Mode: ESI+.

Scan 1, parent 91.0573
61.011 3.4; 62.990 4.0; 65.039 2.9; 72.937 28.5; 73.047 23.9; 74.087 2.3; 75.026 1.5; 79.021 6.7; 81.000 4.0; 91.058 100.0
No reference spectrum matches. Formula: undetermined. Neutral losses: H2O to 73.047. tR 5.0 min.

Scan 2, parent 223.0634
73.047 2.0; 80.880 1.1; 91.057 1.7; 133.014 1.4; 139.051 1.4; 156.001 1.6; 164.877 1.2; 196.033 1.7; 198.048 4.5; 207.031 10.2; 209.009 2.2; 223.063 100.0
Likely siloxane background ion. tR 5.0 min.

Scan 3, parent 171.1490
55.055 2.0 "C4H7+"; 72.044 23.1 "C3H6NO+ (loss of C6H13N)"; 83.085 5.4 "C6H11+ (loss of C3H8N2O)"; 89.071 49.2 "C3H9N2O+ (loss of C6H10)"; 171.149 100.0 "C9H19N2O+ precursor"
C9H19N2O+; most likely C9H18N2O as [M+H]+. No structure assigned. tR 5.0 min.
Structure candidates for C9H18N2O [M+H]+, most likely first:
- 3-Cyclohexyl-1,1-dimethylurea, CN(C)C(=O)NC1CCCCC1: 0.28
- other: 0.72

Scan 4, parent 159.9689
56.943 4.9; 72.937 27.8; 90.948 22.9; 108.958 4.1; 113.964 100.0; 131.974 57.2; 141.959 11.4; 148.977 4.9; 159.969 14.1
Likely inorganic or metal-containing ion. tR 5.0 min.

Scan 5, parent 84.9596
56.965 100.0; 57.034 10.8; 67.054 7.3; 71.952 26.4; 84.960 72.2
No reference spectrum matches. Formula: undetermined. Neutral losses: CO to 56.965. tR 5.1 min.

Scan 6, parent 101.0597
55.055 63.8 "C4H7+ (loss of CH2O2)"; 57.070 7.0 "C4H9+ (loss of CO2)"; 59.049 21.5 "C3H7O+ (loss of C2H2O)"; 69.034 8.3 "C4H5O+ (loss of CH4O)"; 73.065 63.9 "C4H9O+ (loss of CO)"; 83.085 100.0; 101.060 11.2 "C5H9O2+ precursor"
C5H9O2+; most likely C5H8O2 as [M+H]+. No structure assigned. tR 5.1 min.
Structure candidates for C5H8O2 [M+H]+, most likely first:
- Methyl methacrylate, C=C(C)C(=O)OC: 0.26
- Tiglic acid, CC=C(C)C(=O)O: 0.05
- other: 0.69

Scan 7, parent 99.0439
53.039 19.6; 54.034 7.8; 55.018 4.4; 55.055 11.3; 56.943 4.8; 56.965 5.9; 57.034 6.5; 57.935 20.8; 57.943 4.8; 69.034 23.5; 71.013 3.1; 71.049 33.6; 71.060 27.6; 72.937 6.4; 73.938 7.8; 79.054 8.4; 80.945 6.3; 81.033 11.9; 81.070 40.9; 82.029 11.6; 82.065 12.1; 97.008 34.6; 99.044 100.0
The ion is C5H7O2+. tR 5.1 min.

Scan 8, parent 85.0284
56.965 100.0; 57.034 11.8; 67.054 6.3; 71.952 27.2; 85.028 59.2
C4H5O2+; most likely C4H4O2 as [M+H]+. No structure assigned. tR 5.1 min.

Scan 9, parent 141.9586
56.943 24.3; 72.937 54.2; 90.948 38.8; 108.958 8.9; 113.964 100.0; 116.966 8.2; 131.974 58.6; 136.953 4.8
Likely inorganic or metal-containing ion. tR 5.1 min.

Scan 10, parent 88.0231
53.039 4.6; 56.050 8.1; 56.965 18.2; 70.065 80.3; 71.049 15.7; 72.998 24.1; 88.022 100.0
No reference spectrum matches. Formula: undetermined. By mass alone: 56.050 C3H6N+. tR 5.1 min.

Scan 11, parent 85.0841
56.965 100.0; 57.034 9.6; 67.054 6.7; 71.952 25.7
The ion is C5H10N+. What was isolated is the M+1 isotope of that ion. tR 5.1 min.

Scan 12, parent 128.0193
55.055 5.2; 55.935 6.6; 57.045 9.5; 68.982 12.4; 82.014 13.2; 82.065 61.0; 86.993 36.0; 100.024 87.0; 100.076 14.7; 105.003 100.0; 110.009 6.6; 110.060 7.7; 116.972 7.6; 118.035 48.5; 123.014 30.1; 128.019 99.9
Reads as magnesium adduct ion (MgC3H6NO3+). tR 5.1 min.

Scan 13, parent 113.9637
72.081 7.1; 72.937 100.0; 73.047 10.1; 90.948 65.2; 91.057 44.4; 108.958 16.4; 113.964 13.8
Reads as iron adduct ion (FeC2H4NO+). tR 5.1 min.

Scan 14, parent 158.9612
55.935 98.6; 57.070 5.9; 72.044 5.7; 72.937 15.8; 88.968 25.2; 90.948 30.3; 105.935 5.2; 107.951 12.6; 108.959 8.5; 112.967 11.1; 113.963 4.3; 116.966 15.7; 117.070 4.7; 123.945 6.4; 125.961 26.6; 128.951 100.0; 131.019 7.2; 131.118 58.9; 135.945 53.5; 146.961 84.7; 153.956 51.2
Likely inorganic or metal-containing ion. tR 5.1 min.

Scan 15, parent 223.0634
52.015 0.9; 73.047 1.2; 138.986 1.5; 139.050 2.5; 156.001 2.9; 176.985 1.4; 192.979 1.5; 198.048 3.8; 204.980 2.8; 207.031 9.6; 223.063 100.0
Likely siloxane background ion. tR 5.2 min.

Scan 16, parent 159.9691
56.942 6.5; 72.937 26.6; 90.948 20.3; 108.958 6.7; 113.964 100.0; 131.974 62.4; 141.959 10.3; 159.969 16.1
Likely inorganic or metal-containing ion. tR 5.2 min.

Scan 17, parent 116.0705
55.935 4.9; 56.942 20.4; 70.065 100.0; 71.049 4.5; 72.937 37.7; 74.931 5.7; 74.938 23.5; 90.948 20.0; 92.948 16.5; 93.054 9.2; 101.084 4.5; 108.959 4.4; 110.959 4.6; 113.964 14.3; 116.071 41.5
Likely Proline, O=C(O)C1CCCN1 (C5H9NO2, [M+H]+). tR 5.2 min.

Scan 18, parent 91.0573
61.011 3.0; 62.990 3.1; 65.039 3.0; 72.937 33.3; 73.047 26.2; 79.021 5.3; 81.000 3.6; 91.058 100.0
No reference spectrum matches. Formula: undetermined. Neutral losses: H2O to 73.047. tR 5.2 min.

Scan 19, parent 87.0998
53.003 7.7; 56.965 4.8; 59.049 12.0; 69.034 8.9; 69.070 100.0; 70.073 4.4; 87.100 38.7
The ion is C5H12N+. What was isolated is the M+1 isotope of that ion. tR 5.2 min.

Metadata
Sample origin: Homo sapiens
This injection: method: LC-MS/MS positive, data-dependent MS2 setting IE0; material: plasma
Project: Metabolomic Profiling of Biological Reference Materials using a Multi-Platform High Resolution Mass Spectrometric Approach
Keywords: Metabolomics, Biofluid
